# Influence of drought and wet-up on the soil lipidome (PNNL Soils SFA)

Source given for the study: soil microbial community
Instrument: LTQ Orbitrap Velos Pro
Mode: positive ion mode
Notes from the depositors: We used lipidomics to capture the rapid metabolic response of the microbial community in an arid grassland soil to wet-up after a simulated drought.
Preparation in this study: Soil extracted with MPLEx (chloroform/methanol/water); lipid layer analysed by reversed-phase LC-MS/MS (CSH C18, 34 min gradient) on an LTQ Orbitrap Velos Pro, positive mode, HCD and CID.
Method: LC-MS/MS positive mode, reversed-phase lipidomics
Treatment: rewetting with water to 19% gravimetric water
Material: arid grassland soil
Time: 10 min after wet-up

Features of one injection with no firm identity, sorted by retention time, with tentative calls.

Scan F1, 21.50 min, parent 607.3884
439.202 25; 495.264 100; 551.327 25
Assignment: C38H56O4P+; most likely C38H55O4P as [M+H]+. No structure assigned. Confidence 0.88.
Fragment ions: m/z 439.202 C26H32O4P+; m/z 495.264 C30H40O4P+; m/z 551.327 C34H48O4P+
Candidates for C38H55O4P [M+H]+, with the chance of each: CC(C)(C)c1ccc(OP(=O)(Oc2ccc(C(C)(C)C)cc2C(C)(C)C)Oc2ccc(C(C)(C)C)cc2C(C)(C)C)cc1 (in silico): 16%; (2-tert-butylphenyl) bis(2,4-ditert-butylphenyl) phosphate, CC(C)(C)c1ccc(OP(=O)(Oc2ccccc2C(C)(C)C)Oc2ccc(C(C)(C)C)cc2C(C)(C)C)c(C(C)(C)C)c1: 4%; something else: 80%

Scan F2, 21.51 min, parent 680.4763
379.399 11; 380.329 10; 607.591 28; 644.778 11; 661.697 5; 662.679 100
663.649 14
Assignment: Ion formula probably C42H67NO4P+. Another ion of the same compound would help confirm this. Some main peaks are unassigned, so the spectrum may be mixed.

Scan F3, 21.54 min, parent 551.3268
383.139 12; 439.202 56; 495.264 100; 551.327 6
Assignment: C34H48O4P+; most likely C34H47O4P as [M+H]+. No structure assigned. Confidence 0.75.
Fragment ions: m/z 383.139 C22H24O4P+; m/z 439.202 C26H32O4P+; m/z 495.264 C30H40O4P+; m/z 551.327 C34H48O4P+ (precursor)
Candidates for C34H47O4P [M+H]+, with the chance of each: bis(2,4-ditert-butylphenyl) phenyl phosphate, CC(C)(C)c1ccc(OP(=O)(Oc2ccccc2)Oc2ccc(C(C)(C)C)cc2C(C)(C)C)c(C(C)(C)C)c1: 28%; CC(C)(C)c1ccc(OP(=O)(Oc2ccc(C(C)(C)C)cc2)Oc2ccc(C(C)(C)C)cc2C(C)(C)C)cc1 (in silico): 3%; something else: 69%

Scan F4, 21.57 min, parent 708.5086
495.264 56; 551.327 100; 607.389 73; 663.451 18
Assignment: Mass differences fit C2H7N to 663.451. Candidate ion formulas, none certain: C44H71NO4P+, score 0.14. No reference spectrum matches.

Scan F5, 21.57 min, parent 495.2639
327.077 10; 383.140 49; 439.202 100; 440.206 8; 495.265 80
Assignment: [M+H]+ of C30H39O4P; best candidate, uncertain: tris(4-tert-butylphenyl) phosphate, CC(C)(C)c1ccc(OP(=O)(Oc2ccc(C(C)(C)C)cc2)Oc2ccc(C(C)(C)C)cc2)cc1. Class: Organic phosphoric acids and derivatives. Confidence 0.54.
Fragment ions: m/z 327.077 C18H16O4P+; m/z 383.140 C22H24O4P+; m/z 439.202 C26H32O4P+; m/z 495.265 C30H40O4P+ (precursor)
Candidates for C30H39O4P [M+H]+, with the chance of each: tris(4-tert-butylphenyl) phosphate, CC(C)(C)c1ccc(OP(=O)(Oc2ccc(C(C)(C)C)cc2)Oc2ccc(C(C)(C)C)cc2)cc1: 54%; Tris(tert-butylphenyl) phosphate, CC(C)(C)c1ccccc1OP(=O)(Oc1ccccc1C(C)(C)C)Oc1ccccc1C(C)(C)C: 9%; tris[4-(2-methylpropyl)phenyl] phosphate, CC(C)Cc1ccc(OP(=O)(Oc2ccc(CC(C)C)cc2)Oc2ccc(CC(C)C)cc2)cc1: 6%; something else: 31%

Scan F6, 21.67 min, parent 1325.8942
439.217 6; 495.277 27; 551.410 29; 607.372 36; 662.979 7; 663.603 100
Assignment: Ion formula probably C84H127O8P2+. Another ion of the same compound would help confirm this. Some main peaks are unassigned, so the spectrum may be mixed.

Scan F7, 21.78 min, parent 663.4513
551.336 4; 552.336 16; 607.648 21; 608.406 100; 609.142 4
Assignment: Ion formula C42H64O4P+; adduct and structure open. This scan alone may not settle the call. Some main peaks are unassigned, so the spectrum may be mixed.

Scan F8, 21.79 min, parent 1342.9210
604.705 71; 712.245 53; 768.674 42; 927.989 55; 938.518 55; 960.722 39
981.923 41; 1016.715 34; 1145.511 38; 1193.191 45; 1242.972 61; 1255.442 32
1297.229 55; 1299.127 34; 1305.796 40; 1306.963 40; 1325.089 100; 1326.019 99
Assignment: Ion formula C84H130NO8P2+; adduct and structure open. Another ion of the same compound would help confirm this.

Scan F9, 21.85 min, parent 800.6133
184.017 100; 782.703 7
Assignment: Ion formula probably C45H87NO8P+. This scan alone may not settle the call.

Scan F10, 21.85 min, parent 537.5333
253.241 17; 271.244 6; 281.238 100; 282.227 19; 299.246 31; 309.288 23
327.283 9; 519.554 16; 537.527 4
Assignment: Ion formula C34H69N2O2+; adduct and structure open. This scan alone may not settle the call.

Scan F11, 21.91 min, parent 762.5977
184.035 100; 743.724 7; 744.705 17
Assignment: Ion formula probably C42H85NO8P+. This scan alone may not settle the call. Confidence 0.76.
Fragment ions: m/z 184.035 C8H8O5+•

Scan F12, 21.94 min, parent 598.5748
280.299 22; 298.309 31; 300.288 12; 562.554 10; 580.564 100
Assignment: Tentatively the lipid Cer 37:0;O3 (C37H75NO4, [M+H]+). Confidence 0.60.
Fragment ions: m/z 280.299 C19H38N+; m/z 298.309 C19H40NO+; m/z 300.288 C18H38NO2+; m/z 562.554 C37H72NO2+; m/z 580.564 C37H74NO3+

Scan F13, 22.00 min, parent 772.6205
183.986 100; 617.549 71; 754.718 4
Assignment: Ion formula probably C44H87NO7P+. This scan alone may not settle the call.

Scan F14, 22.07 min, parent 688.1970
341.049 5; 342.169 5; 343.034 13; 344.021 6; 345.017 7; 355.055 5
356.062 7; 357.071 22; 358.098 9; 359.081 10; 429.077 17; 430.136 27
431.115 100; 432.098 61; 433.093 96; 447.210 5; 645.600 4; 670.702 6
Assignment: Candidate ion formulas, none certain: C29H39NO16P+, score 0.18. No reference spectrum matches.

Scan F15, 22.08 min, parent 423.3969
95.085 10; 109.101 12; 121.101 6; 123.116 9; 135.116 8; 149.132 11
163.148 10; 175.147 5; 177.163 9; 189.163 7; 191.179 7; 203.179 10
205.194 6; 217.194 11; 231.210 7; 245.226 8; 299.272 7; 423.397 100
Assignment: Ion formula probably C31H51+. Confidence 0.81.
Fragment ions: m/z 95.085 C7H11+; m/z 109.101 C8H13+; m/z 121.101 C9H13+; m/z 123.116 C9H15+; m/z 135.116 C10H15+; m/z 149.132 C11H17+; m/z 163.148 C12H19+; m/z 175.147 C13H19+; m/z 177.163 C13H21+; m/z 189.163 C14H21+; m/z 191.179 C14H23+; m/z 203.179 C15H23+; m/z 205.194 C15H25+; m/z 217.194 C16H25+; m/z 231.210 C17H27+; m/z 245.226 C18H29+; m/z 299.272 C22H35+; m/z 423.397 C31H51+ (precursor)

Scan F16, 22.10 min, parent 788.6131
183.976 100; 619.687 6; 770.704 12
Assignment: Ion formula probably C44H87NO8P+. Class: Glycerophospholipids. Confidence 0.74.

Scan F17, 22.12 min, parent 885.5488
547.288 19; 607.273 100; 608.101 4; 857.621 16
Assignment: Ion formula probably C55H73N4O6+. This scan alone may not settle the call.

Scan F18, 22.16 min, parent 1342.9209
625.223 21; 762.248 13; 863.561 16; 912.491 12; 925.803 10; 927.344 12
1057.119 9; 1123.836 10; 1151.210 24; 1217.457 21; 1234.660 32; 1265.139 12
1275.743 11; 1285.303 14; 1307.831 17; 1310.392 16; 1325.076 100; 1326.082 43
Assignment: Ion formula C84H130NO8P2+; adduct and structure open. Another ion of the same compound would help confirm this. Some main peaks are unassigned, so the spectrum may be mixed.

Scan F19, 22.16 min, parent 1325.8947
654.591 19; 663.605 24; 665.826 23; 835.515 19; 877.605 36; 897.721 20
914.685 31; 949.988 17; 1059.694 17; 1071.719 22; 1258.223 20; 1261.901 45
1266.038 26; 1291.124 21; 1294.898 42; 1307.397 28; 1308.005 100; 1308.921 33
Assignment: Ion formula probably C84H127O8P2+. Another ion of the same compound would help confirm this.

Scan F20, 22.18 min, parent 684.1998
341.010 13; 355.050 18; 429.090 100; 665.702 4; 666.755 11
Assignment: Likely siloxane background ion. This scan alone may not settle the call. Confidence 0.93.

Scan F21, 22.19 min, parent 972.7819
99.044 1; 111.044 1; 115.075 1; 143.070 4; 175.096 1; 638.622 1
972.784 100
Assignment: Small ions: 143.070 C7H11O3+, 115.075 C6H11O2+, 111.044 C6H7O2+, 99.044 C5H7O2+. No confident formula. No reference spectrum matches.

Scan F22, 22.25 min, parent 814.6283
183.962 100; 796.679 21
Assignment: Ion formula probably C46H89NO8P+. This scan alone may not settle the call.

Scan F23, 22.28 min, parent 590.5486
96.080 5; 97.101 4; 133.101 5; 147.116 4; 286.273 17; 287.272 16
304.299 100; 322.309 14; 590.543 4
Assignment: Likely the lipid Cer 38:3;O2 (C38H71NO3, [M+H]+). Confidence 0.73.
Fragment ions: m/z 96.080 C6H10N+; m/z 97.101 C7H13+; m/z 133.101 C10H13+; m/z 147.116 C11H15+; m/z 286.273 C17H36NO2+; m/z 287.272 C21H35+; m/z 304.299 C21H38N+; m/z 322.309 C21H40NO+; m/z 590.543 C38H72NO3+ (precursor)

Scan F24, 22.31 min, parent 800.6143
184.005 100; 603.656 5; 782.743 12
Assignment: Ion formula probably C45H87NO8P+. This scan alone may not settle the call.

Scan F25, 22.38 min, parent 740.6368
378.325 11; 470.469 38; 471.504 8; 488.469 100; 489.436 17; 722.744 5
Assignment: Ion formula C44H86NO7+; adduct and structure open. This scan alone may not settle the call.
